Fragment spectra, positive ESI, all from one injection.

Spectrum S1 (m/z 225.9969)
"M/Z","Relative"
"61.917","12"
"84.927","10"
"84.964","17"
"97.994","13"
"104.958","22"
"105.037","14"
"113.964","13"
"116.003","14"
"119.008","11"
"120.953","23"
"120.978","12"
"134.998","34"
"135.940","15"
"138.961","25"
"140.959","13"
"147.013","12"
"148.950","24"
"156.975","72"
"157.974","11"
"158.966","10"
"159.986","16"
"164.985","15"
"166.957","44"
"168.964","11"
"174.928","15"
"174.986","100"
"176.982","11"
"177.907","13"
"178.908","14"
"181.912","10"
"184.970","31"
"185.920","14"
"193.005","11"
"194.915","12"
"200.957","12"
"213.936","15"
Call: Likely inorganic or metal-containing ion. Eluted at 0.7 min.

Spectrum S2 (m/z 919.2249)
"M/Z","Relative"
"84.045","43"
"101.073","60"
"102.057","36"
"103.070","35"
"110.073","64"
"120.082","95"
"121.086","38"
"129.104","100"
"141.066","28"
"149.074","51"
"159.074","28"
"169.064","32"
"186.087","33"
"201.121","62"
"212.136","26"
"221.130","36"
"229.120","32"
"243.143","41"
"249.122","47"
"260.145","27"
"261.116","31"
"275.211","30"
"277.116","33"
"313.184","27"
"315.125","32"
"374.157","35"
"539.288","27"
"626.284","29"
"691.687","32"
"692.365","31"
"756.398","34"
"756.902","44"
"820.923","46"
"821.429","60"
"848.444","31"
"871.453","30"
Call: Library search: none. No formula scored well. Fragments with one fitting formula: 141.066 C6H9N2O2+, 84.045 C4H6NO+. Eluted at 4.8 min.

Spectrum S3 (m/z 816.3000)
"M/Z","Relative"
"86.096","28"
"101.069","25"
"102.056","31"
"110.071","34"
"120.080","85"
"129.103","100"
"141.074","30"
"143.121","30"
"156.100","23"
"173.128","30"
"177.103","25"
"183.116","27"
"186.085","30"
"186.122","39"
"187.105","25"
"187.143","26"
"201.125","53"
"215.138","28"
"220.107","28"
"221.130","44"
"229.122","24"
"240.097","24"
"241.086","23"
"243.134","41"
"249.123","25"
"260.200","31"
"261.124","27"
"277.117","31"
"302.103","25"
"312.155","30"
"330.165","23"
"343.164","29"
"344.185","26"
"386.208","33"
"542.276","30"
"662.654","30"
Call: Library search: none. No formula scored well. Fragments with one fitting formula: 129.103 C6H13N2O+, 86.096 C5H12N+. Eluted at 4.9 min.

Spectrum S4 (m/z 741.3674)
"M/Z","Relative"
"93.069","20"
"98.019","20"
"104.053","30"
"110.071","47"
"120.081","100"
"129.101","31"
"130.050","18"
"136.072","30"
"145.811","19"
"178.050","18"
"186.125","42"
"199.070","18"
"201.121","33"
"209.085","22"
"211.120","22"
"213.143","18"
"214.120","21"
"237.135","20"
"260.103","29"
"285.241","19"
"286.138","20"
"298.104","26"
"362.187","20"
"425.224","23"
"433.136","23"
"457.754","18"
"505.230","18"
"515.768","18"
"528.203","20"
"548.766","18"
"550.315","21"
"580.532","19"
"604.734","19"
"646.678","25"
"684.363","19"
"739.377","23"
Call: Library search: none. No formula scored well. Fragments with one fitting formula: 130.050 C5H8NO3+, 120.081 C8H10N+, 110.071 C5H8N3+. Eluted at 5.1 min.

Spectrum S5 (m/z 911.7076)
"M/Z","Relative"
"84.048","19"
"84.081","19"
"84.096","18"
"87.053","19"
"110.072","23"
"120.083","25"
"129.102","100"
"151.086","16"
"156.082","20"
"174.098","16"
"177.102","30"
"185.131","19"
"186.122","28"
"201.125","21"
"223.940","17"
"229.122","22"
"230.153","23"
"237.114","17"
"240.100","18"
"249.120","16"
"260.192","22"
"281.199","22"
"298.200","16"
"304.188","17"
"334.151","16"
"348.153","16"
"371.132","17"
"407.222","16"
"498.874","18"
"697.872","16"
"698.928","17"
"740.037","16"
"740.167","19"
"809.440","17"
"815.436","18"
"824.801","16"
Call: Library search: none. No formula scored well. Fragments with one fitting formula: 110.072 C5H8N3+, 84.081 C5H10N+. Eluted at 5.3 min.

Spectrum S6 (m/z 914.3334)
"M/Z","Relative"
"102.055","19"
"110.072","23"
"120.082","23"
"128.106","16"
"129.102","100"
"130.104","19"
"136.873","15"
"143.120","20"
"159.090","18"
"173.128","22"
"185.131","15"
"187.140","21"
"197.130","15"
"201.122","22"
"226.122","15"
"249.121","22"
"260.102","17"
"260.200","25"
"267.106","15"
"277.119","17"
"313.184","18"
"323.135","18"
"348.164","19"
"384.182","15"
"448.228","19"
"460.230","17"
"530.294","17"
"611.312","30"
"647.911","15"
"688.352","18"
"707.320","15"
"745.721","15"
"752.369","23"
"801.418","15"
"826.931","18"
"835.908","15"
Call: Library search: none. No formula scored well. Fragments with one fitting formula: 102.055 C4H8NO2+. Eluted at 5.4 min.

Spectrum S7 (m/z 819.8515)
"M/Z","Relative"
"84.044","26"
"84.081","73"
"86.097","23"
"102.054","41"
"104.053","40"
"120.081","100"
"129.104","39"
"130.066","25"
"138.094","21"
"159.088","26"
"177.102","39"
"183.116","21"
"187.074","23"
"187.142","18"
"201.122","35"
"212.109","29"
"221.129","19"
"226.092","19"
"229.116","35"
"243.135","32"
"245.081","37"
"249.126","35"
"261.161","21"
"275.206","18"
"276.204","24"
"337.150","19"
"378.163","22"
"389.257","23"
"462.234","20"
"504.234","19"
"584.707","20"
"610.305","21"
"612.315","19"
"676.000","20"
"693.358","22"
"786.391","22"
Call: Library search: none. No formula scored well. Fragments with one fitting formula: 120.081 C8H10N+, 86.097 C5H12N+, 84.081 C5H10N+, 84.044 C4H6NO+. Eluted at 5.5 min.

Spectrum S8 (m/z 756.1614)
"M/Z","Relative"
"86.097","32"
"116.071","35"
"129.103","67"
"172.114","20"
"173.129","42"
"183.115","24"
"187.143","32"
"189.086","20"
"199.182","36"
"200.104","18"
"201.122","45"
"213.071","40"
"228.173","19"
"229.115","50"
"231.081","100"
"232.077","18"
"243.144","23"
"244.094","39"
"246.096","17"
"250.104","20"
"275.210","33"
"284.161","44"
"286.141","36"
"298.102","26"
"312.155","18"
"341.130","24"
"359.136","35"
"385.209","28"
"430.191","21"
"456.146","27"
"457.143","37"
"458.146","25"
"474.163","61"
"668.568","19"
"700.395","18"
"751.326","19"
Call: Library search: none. No formula scored well. Fragments with one fitting formula: 173.129 C8H17N2O2+, 116.071 C5H10NO2+, 86.097 C5H12N+. Eluted at 6.8 min.

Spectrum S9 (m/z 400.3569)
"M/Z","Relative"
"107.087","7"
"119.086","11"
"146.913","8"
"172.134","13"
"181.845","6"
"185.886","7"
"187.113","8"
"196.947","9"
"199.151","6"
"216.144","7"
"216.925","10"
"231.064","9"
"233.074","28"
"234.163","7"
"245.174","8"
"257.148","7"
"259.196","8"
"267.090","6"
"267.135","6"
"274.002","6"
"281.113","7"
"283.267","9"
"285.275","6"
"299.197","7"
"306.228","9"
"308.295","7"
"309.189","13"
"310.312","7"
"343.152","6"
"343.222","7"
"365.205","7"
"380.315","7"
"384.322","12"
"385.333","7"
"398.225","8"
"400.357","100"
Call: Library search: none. No formula scored well. Fragments with one fitting formula: 172.134 C9H18NO2+, 119.086 C9H11+. Eluted at 10.5 min.

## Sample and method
Acquired on: maXis
Study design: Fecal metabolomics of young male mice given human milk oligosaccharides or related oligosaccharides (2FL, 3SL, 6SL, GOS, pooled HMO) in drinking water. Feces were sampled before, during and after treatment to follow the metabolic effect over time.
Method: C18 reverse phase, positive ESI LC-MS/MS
Run type: blank
